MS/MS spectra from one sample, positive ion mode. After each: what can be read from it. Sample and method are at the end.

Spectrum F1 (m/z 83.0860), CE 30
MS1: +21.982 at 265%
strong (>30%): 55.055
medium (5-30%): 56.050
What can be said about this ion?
Precursor loses C2H4 to 55.055. No confident formula. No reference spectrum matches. tR 10.8 min.

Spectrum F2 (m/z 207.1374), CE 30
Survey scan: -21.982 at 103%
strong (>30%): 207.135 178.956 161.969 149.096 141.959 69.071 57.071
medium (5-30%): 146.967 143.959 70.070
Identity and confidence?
Small ions: 69.071 C5H9+. No confident formula. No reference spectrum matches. tR 11.4 min.

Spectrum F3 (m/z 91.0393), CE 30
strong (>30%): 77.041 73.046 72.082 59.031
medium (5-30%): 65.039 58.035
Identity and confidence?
No confident formula. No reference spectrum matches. tR 10.9 min.

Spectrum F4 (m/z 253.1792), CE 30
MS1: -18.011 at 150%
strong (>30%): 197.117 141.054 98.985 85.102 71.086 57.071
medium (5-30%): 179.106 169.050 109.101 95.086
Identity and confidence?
Likely formula C15H24O3 ([M+H]+, ion C15H25O3+). Confidence 0.77. tR 10.6 min.
Annotated peaks: 57.071 C4H9+; 71.086 C5H11+; 85.102 C6H13+; 95.086 C7H11+; 109.101 C8H13+; 141.054 C7H9O3+; 197.117 C11H17O3+

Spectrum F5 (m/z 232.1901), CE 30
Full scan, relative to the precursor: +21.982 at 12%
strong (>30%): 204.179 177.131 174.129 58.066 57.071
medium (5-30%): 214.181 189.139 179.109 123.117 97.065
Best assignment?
Best ion formula, uncertain: C12H26NO3+. tR 10.6 min.

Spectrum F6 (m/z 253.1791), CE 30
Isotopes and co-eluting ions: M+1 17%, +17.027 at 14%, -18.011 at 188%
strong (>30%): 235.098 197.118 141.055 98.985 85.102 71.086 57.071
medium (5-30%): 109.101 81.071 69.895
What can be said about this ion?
Likely formula C15H24O3 ([M+H]+, ion C15H25O3+). Confidence 0.76. tR 11.8 min.
Annotated peaks: 57.071 C4H9+; 71.086 C5H11+; 81.071 C6H9+; 85.102 C6H13+; 109.101 C8H13+; 141.055 C7H9O3+; 197.118 C11H17O3+

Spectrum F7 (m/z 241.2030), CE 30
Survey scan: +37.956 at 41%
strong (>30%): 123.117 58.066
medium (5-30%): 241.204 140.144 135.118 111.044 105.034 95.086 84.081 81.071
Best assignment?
Small ions: 140.144 C9H18N+, 84.081 C5H10N+, 58.066 C3H8N+. No confident formula. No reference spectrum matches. tR 10.4 min.

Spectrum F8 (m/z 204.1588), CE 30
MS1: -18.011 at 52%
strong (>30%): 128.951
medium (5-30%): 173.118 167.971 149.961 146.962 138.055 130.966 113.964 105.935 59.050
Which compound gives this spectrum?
Best ion formula, uncertain: C10H22NO3+. Some main peaks are unassigned, so the spectrum may be mixed. tR 11.8 min.

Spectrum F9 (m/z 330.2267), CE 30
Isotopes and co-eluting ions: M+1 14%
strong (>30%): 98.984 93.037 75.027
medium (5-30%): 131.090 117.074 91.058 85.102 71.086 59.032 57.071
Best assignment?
Small ions: 85.102 C6H13+, 71.086 C5H11+. No confident formula. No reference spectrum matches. tR 10.5 min.

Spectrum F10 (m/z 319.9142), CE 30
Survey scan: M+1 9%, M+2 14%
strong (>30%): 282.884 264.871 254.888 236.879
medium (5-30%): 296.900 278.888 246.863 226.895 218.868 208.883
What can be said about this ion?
Reads as inorganic or metal-containing ion. Confidence 0.80. tR 10.5 min.

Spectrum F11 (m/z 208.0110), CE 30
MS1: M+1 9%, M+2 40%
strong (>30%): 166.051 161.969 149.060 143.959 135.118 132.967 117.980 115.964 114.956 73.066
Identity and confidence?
Reads as nickel adduct ion (NiC6H11N2ONa+). Confidence 0.50. tR 11.3 min.

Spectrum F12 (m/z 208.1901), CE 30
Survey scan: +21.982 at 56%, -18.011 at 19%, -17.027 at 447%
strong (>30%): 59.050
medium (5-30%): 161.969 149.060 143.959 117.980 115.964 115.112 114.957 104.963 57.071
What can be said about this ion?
Likely formula C10H22O3 ([M+NH4]+, ion C10H26NO3+). tR 12.2 min.

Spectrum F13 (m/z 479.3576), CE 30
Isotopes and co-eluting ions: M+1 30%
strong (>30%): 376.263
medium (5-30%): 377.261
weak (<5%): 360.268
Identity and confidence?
Tentative formulas, best first: C26H47N4O4+ (score 0.34, explains 82%). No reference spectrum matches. tR 12.7 min.

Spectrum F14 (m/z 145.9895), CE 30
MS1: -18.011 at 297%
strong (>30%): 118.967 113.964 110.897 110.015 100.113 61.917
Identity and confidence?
Reads as inorganic or metal-containing ion. Confidence 0.65. tR 11.0 min.

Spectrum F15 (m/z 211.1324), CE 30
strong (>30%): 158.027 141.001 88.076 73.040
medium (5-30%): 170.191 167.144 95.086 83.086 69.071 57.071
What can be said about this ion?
Best ion formula, uncertain: C12H19O3+. Some main peaks are unassigned, so the spectrum may be mixed. tR 12.1 min.

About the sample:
Source: Homo sapiens
Mass spectrometer: Agilent 6545 QTOF
Extract: 80% methanol
Genotype: KDM2B knockdown (shKDM2B)
Material: breast cancer cells
Strain: MDA-MB-231
Sample: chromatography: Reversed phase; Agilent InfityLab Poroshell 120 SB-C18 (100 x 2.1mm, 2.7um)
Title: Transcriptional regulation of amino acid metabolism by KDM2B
